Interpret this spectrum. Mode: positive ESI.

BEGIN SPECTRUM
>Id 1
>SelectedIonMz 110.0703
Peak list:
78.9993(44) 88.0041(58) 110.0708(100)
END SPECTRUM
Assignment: Composition C5H8N3+; not identified further. This scan alone may not settle the call. Retention 9.4 min.

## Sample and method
Mass spectrometer: maXis
Run type: blank
Method: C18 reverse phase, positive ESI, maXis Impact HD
Study: HMP cultures full set
